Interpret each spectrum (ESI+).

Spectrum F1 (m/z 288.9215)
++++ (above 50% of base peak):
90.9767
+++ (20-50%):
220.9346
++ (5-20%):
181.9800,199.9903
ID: Reads as inorganic or metal-containing ion. Estimated probability 0.65. Elutes at 0.2 min.

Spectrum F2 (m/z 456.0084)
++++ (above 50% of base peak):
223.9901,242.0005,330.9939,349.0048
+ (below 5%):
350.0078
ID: Ranked ion formulas (unconfirmed): C17H15ClN3O6S2+ (score 0.49, explains 95%). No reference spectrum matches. Elutes at 0.3 min.

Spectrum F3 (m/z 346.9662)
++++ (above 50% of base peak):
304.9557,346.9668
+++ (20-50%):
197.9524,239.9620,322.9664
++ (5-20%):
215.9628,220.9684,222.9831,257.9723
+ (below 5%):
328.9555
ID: Reads as inorganic or metal-containing ion. Estimated probability 0.65. Elutes at 0.3 min.

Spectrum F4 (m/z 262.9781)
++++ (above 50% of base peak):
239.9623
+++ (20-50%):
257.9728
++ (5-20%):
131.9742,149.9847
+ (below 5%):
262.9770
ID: Reads as inorganic or metal-containing ion. Estimated probability 0.65. Elutes at 0.3 min.

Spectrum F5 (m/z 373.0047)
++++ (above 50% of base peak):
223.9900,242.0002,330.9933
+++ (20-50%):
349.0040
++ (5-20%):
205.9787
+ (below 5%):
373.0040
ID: Precursor loses C2H2O to 330.9933. Ranked ion formulas (unconfirmed): C17H10ClN2O4S+ (score 0.42, explains 95%). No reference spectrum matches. Elutes at 0.4 min.

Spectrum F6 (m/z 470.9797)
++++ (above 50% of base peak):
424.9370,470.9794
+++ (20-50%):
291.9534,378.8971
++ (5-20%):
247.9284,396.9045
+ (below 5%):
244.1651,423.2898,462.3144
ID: Reads as inorganic or metal-containing ion. Estimated probability 0.65. Elutes at 0.4 min.

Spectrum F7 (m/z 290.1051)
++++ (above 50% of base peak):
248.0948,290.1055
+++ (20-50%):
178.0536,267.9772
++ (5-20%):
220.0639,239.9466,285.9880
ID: Precursor loses C2H2O to 248.0948. Ranked ion formulas (unconfirmed): C12H20NO5S+ (score 0.27, explains 53%). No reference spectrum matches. Elutes at 0.4 min.

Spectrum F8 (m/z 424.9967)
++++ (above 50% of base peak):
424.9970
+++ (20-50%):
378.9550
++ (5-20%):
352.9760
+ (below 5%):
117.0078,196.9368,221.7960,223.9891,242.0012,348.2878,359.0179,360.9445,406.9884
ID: Best ion formula, uncertain: C17H11N2NaO6PS+. Estimated probability 0.60. Elutes at 0.4 min.
Assigned peaks: m/z 424.9970 C17H11N2NaO6PS+ (precursor); m/z 359.0179 C17H9N2NaO4P+ (H2O2S lost)

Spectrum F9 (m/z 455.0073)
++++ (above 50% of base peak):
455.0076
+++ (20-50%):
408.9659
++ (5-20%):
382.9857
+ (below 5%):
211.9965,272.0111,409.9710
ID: Reads as inorganic or metal-containing ion. Estimated probability 0.65. Elutes at 0.4 min.

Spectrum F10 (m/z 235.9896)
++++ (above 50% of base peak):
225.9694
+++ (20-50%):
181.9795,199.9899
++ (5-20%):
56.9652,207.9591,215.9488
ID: Reads as inorganic or metal-containing ion. Estimated probability 0.80. Elutes at 0.5 min.

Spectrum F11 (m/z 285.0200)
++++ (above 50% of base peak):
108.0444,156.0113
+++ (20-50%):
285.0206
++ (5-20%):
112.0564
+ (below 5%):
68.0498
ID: Likely Sulfaclozine, Nc1ccc(S(=O)(=O)Nc2cncc(Cl)n2)cc1 or a close isomer (C10H9ClN4O2S, [M+H]+). Estimated probability 0.83. Elutes at 2.8 min.
Ranked candidates for C10H9ClN4O2S [M+H]+: Sulfaclozine, Nc1ccc(S(=O)(=O)Nc2cncc(Cl)n2)cc1, p=0.48; Sulfachloropyridazine, Nc1ccc(S(=O)(=O)Nc2ccc(Cl)nn2)cc1, p=0.32; other, p=0.20
Assigned peaks: m/z 285.0206 C10H10ClN4O2S+ (precursor); m/z 156.0113 C6H6NO2S+; m/z 108.0444 C6H6NO+; m/z 68.0498 C4H6N+

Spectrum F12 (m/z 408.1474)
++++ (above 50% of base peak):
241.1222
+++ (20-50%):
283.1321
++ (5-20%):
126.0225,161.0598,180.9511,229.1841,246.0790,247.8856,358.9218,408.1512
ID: Best ion formula, uncertain: C20H26NO6S+. This ion alone may not settle the call. Estimated probability 0.67. Elutes at 3.2 min.
Assigned peaks: m/z 408.1512 C20H26NO6S+ (precursor); m/z 283.1321 C18H19O3+; m/z 246.0790 C10H16NO4S+; m/z 241.1222 C16H17O2+; m/z 161.0598 C10H9O2+; m/z 126.0225 C2H8NO3S+

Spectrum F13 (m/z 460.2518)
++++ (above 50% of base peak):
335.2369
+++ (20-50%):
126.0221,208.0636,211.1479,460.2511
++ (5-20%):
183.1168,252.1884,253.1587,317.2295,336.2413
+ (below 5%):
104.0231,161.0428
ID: Best ion formula, uncertain: C26H38NO4S+. Estimated probability 0.52. Elutes at 3.5 min.
Ranked candidates for C26H41NO6S [M+H-2H2O]+: CC(CCC(=O)NCCS(=O)(=O)O)C1CCC2C3C(=O)CC4CC(O)CCC4(C)C3C=CC12C (in silico), p=0.12; other, p=0.88
Assigned peaks: m/z 460.2511 C26H38NO4S+ (precursor); m/z 335.2369 C24H31O+; m/z 317.2295 C21H33S+; m/z 253.1587 C18H21O+; m/z 211.1479 C16H19+; m/z 208.0636 C7H14NO4S+; m/z 183.1168 C14H15+; m/z 161.0428 C10H9S+; m/z 126.0221 C2H8NO3S+

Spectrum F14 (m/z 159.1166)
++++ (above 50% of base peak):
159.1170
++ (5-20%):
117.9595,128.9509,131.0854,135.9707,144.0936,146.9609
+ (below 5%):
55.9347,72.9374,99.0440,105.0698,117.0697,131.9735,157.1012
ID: Best ion formula, uncertain: C12H15+. Elutes at 3.7 min.

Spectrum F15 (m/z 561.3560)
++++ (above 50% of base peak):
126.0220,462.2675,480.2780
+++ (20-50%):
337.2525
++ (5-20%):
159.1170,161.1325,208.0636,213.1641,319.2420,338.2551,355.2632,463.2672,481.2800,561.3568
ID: Best ion formula, uncertain: C28H53N2O7S+. Likely class: Steroids and steroid derivatives. Estimated probability 0.68. Elutes at 3.7 min.
Ranked candidates for C28H49NO7S [M+NH4]+: CCC1C(O)C2C3CCC(C(C)CCC(=O)NCCS(=O)(=O)O)C3(C)CC(O)C2C2(C)CCC(O)CC12, p=0.10; COC1(OC)CCC2(C)C(CC(O)C3C2CCC2(C)C(C(C)CCC(=O)NCCS(=O)(=O)O)CCC32)C1 (in silico), p=0.06; other, p=0.84
Assigned peaks: m/z 561.3568 C28H53N2O7S+ (precursor); m/z 480.2780 C26H42NO5S+ (C2H11NO2 lost); m/z 462.2675 C26H40NO4S+ (C2H13NO3 lost); m/z 337.2525 C16H37N2O3S+; m/z 319.2420 C16H35N2O2S+; m/z 213.1641 C16H21+; m/z 208.0636 C7H14NO4S+; m/z 161.1325 C12H17+; m/z 159.1170 C12H15+; m/z 126.0220 C2H8NO3S+

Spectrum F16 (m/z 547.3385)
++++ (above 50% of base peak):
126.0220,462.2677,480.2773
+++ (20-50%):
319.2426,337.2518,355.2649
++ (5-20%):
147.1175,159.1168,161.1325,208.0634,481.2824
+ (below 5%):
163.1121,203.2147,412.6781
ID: No formula scored well. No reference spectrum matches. Elutes at 3.8 min.

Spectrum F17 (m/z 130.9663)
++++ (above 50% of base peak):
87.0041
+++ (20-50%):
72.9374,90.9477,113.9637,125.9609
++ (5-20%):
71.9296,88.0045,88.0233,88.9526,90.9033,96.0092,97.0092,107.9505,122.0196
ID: Likely iron adduct ion: FeC2H5NO2+. Estimated probability 0.97. Elutes at 3.9 min.

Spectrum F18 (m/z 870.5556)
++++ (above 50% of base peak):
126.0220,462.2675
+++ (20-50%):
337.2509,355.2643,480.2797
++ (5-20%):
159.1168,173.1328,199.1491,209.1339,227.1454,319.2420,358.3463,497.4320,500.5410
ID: No formula scored well. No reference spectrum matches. Elutes at 5.6 min.

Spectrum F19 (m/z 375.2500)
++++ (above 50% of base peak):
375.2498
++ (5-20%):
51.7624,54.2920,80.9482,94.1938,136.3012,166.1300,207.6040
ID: Best ion formula, uncertain: C21H36NaO4+. This ion alone may not settle the call. Elutes at 6.9 min.

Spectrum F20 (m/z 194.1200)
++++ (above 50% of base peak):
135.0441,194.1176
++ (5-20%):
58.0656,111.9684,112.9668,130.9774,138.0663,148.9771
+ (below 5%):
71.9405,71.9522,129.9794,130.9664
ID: No formula scored well. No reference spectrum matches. Elutes at 7.5 min.

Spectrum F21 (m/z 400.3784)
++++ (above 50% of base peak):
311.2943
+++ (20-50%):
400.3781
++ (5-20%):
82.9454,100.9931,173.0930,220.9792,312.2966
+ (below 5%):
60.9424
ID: Tentatively 2-hydroxyethyl-dimethyl-(2-octadecanoyloxyethyl)azanium, CCCCCCCCCCCCCCCCCC(=O)OCC[N+](C)(C)CCO or a related isomer (C24H50NO3, [M]+). Estimated probability 0.51. Elutes at 7.6 min.
Ranked candidates for C24H50NO3 [M]+: 2-hydroxyethyl-dimethyl-(2-octadecanoyloxyethyl)azanium, CCCCCCCCCCCCCCCCCC(=O)OCC[N+](C)(C)CCO, p=0.42; other, p=0.58
Assigned peaks: m/z 400.3781 C24H50NO3+ (precursor); m/z 311.2943 C20H39O2+ (C4H11NO lost)

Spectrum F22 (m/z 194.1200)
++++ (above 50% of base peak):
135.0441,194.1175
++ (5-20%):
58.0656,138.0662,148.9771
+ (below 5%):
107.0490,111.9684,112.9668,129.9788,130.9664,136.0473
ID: Ion C11H16NO2+, likely [M+H]+ of C11H15NO2; structure open. Estimated probability 0.86. Elutes at 8.6 min.
Ranked candidates for C11H15NO2 [M+H]+: Butyl 4-aminobenzoate, CCCCOC(=O)c1ccc(N)cc1, p=0.17; pentyl pyridine-4-carboxylate, CCCCCOC(=O)c1ccncc1, p=0.04; other, p=0.79
Assigned peaks: m/z 194.1175 C11H16NO2+ (precursor); m/z 135.0441 C8H7O2+ (C3H9N lost); m/z 107.0490 C7H7O+ (C4H9NO lost); m/z 58.0656 C3H8N+

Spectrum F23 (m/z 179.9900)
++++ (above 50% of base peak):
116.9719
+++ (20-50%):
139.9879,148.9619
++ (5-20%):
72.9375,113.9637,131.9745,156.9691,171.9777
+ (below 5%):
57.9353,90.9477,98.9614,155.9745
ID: Reads as inorganic or metal-containing ion. Estimated probability 0.80. Elutes at 9.2 min.

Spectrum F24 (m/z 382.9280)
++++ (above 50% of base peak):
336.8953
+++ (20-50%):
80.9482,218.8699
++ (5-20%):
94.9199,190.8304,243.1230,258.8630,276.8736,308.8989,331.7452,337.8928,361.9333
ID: Reads as inorganic or metal-containing ion. Estimated probability 0.80. Elutes at 11.9 min.

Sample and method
Instrument: Q Exactive
This injection: method: C18 reverse phase, positive ESI, Q Exactive; run type: standard
Study: ONR Primary Bile acids
MassIVE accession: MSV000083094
